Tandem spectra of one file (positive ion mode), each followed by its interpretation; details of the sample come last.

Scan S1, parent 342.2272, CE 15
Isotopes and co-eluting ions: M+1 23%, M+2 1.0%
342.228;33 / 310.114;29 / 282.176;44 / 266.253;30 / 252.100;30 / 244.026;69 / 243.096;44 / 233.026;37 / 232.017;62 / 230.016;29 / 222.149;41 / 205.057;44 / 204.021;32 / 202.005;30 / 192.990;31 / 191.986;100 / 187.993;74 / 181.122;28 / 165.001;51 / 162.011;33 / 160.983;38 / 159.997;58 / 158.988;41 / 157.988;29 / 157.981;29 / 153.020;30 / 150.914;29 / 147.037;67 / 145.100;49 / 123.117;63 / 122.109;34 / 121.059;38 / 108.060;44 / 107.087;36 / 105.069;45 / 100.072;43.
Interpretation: Ion formula probably C18H32NO5+. This scan alone may not settle the call. Much of the strong signal is not assigned to this ion. Retention time: 226 s.

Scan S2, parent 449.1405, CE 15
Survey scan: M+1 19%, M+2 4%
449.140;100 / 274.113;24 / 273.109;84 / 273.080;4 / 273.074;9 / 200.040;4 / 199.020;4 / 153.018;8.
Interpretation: C20H26NaO10+; most likely C20H26O10 as [M+Na]+. No structure assigned. Retention time: 228 s.
Annotated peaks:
449.140: C20H26NaO10+ precursor
273.109: C14H18NaO4+
273.080: C8H17O10+
199.020: C6H8NaO6+
153.018: C7H5O4+

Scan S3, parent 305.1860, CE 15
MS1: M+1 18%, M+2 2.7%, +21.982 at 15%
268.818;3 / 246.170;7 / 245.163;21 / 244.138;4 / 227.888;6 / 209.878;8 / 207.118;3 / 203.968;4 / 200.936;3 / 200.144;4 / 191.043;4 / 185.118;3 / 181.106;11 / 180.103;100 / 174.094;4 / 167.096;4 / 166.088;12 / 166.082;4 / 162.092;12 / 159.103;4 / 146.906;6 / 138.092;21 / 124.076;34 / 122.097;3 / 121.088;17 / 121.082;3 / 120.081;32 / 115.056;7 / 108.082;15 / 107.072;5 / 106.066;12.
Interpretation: Ion formula probably C17H25N2O3+. Retention time: 232 s.
Annotated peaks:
245.163: C15H21N2O+
200.144: C14H18N+
180.103: C10H14NO2+
162.092: C10H12NO+
138.092: C8H12NO+
124.076: C7H10NO+
120.081: C8H10N+
115.056: C9H7+
108.082: C7H10N+
106.066: C7H8N+

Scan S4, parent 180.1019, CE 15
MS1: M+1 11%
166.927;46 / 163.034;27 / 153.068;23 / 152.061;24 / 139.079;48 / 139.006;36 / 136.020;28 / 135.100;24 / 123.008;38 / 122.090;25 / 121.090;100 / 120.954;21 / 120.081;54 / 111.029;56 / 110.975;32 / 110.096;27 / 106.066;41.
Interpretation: Composition C10H14NO2+; not identified further. Much of the strong signal is not assigned to this ion. Retention time: 234 s.

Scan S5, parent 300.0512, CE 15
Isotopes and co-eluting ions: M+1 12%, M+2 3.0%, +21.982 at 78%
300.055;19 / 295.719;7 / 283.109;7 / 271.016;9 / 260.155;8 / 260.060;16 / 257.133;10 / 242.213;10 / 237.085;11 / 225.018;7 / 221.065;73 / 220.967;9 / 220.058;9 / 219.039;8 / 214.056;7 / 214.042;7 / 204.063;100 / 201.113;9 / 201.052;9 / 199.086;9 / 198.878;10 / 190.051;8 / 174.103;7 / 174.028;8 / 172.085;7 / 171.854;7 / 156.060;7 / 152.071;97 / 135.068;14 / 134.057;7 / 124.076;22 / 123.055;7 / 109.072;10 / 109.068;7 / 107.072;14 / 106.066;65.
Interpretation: Ion formula probably C10H13F3NO4S+. Retention time: 237 s.
Annotated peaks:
225.018: C8H8F3O2S+
214.056: C6H13FNO4S+
204.063: C9H9F3NO+
201.052: C10H8F3O+

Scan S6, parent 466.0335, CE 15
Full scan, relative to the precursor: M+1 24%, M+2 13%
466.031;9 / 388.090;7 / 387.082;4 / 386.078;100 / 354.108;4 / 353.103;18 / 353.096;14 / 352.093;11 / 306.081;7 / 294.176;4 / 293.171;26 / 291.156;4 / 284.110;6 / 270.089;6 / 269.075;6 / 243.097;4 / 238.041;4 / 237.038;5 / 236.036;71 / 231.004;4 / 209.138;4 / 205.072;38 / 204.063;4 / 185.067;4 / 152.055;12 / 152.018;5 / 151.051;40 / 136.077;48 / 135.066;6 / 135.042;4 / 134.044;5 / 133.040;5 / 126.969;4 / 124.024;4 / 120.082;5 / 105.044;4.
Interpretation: Ion formula probably C16H15F3N3O6S2+. Retention time: 238 s.
Possible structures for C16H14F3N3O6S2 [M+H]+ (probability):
Cc1c(OCC(F)(F)F)ccnc1CSc1nc2ccc(OS(=O)(=O)O)c(O)c2[nH]1 (in silico): 5%
Cc1c(OCC(F)(F)F)ccnc1CSc1nc2c(OS(=O)(=O)O)ccc(O)c2[nH]1 (in silico): 3%
Cc1c(OCC(F)(F)F)ccnc1CSc1nc2c(OS(=O)(=O)O)c(O)ccc2[nH]1 (in silico): 3%
something else: 89%
Annotated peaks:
466.031: C16H15F3N3O6S2+ precursor
386.078: C16H15F3N3O3S+
353.096: C16H15F2N2O5+
352.093: C16H13F3N3O3+
205.072: C8H13O6+
135.066: C5H11O4+

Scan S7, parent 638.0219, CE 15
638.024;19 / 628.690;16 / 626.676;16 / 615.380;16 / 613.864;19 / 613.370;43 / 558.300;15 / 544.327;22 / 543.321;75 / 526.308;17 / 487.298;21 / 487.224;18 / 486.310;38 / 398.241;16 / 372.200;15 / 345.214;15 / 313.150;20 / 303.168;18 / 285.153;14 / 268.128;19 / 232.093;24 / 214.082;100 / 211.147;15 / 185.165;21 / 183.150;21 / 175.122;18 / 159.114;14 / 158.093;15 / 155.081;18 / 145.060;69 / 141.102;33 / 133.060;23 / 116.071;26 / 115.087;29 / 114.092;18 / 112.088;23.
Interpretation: Small ions: 145.060 C5H9N2O3+, 116.071 C5H10NO2+, 115.087 C5H11N2O+. No formula scored well. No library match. The spectrum may be mixed. Retention time: 239 s.

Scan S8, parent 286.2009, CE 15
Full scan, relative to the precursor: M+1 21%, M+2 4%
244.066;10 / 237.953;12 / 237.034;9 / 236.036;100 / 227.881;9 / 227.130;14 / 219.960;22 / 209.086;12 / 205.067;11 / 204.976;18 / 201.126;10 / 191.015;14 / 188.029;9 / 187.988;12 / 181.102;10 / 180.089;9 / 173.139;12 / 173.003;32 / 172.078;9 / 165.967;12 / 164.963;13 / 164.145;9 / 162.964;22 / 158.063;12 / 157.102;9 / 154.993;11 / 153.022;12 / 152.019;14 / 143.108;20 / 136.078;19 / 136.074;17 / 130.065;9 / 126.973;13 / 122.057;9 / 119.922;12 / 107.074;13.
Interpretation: Small ions: 143.108 C8H15O2+. No formula scored well. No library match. Retention time: 242 s.

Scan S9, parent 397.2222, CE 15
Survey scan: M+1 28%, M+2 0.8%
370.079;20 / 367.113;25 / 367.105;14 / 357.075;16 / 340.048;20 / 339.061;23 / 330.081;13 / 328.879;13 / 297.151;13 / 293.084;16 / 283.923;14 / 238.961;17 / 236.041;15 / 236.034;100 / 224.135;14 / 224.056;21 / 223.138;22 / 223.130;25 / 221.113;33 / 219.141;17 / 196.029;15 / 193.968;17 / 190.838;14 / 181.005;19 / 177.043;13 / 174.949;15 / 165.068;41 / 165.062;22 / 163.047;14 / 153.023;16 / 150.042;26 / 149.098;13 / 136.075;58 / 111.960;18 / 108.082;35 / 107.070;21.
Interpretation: Ion formula probably C21H33O7+. This ion alone may not settle the call. Much of the strong signal is not assigned to this ion. Retention time: 243 s.

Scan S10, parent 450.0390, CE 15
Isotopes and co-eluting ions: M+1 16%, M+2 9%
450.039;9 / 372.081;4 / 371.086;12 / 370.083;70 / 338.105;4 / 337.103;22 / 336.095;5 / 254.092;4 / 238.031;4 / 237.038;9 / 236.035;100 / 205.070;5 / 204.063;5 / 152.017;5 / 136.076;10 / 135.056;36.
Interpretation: Tentatively Cc1c(OCC(F)(F)F)ccnc1CSc1nc2ccc(OS(=O)(=O)O)cc2[nH]1 or a related isomer (C16H14F3N3O5S2, [M+H]+). Likely class: Benzimidazoles. Retention time: 244 s.
Possible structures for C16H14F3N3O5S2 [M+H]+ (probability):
Cc1c(OCC(F)(F)F)ccnc1CSc1nc2ccc(OS(=O)(=O)O)cc2[nH]1: 25%
Cc1c(OCC(F)(F)F)ccnc1CSc1nc2c(OS(=O)(=O)O)cccc2[nH]1: 25%
something else: 50%
Annotated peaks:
450.039: C16H15F3N3O5S2+ precursor
370.083: C16H15F3N3O2S+
336.095: C16H13F3N3O2+

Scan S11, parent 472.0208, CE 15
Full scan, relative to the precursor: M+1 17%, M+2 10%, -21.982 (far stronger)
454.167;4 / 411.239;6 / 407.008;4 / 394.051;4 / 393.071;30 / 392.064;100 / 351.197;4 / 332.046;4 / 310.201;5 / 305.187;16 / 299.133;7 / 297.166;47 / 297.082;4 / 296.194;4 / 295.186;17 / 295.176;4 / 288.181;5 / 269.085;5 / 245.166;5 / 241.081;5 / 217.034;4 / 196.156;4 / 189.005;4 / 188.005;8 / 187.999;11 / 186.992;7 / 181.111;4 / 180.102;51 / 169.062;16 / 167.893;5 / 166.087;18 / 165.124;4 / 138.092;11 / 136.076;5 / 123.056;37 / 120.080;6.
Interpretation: Tentatively Cc1c(OCC(F)(F)F)ccnc1CSc1nc2ccc(OS(=O)(=O)O)cc2[nH]1 or a related isomer (C16H14F3N3O5S2, [M+Na]+). This ion alone may not settle the call. Retention time: 246 s.
Annotated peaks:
393.071: C16H13F3N2NaO5+
392.064: C16H14F3N3NaO2S+
180.102: C10H14NO2+

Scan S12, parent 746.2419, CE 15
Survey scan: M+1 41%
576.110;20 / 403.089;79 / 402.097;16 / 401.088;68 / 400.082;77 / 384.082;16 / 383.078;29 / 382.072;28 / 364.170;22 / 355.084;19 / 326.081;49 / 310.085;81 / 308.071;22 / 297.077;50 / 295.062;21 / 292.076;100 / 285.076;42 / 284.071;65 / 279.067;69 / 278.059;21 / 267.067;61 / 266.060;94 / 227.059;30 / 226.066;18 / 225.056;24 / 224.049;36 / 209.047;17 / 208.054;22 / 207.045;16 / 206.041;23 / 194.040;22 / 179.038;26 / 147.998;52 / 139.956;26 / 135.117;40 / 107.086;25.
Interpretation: Small ions: 135.117 C10H15+, 107.086 C8H11+. No formula scored well. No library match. Retention time: 258 s.

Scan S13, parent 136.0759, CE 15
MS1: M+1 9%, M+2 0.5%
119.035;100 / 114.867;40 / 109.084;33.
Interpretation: Composition C8H10NO+; not identified further. Retention time: 266 s.

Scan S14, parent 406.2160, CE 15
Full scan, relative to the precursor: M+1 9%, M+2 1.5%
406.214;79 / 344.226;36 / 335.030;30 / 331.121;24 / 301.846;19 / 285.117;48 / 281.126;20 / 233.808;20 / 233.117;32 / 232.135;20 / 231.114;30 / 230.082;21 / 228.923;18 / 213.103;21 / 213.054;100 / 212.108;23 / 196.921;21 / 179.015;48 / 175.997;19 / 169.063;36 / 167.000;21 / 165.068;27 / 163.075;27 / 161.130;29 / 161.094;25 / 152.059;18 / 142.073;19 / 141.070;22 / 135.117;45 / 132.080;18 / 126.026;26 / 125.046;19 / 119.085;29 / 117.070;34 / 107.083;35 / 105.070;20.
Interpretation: Small ions: 135.117 C10H15+, 117.070 C9H9+, 105.070 C8H9+. No formula scored well. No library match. Retention time: 270 s.

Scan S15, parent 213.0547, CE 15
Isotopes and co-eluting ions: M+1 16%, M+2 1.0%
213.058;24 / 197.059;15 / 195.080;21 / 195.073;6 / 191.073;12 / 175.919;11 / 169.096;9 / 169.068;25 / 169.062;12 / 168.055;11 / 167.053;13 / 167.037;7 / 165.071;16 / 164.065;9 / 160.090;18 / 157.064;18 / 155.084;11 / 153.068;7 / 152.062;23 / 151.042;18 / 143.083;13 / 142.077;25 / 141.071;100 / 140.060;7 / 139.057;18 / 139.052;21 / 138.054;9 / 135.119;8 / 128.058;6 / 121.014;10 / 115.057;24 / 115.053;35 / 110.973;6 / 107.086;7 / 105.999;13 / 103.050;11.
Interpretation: [M+H]+ of C13H8O3; best candidate, uncertain: urolithin B, O=c1oc2cc(O)ccc2c2ccccc12. Much of the strong signal is not assigned to this ion. Retention time: 271 s.

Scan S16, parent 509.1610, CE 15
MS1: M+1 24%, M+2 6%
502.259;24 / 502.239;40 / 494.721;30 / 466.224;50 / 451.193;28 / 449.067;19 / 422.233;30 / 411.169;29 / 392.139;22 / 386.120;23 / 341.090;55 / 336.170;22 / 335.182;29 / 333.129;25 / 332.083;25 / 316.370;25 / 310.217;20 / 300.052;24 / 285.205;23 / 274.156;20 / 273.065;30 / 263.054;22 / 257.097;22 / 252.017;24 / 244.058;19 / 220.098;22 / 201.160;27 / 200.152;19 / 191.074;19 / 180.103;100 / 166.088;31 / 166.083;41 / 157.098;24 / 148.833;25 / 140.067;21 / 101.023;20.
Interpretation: Ion formula probably C22H30NaO12+. This scan alone may not settle the call. Much of the strong signal is not assigned to this ion. Retention time: 272 s.

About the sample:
Instrument: Waters SYNAPT G2-S
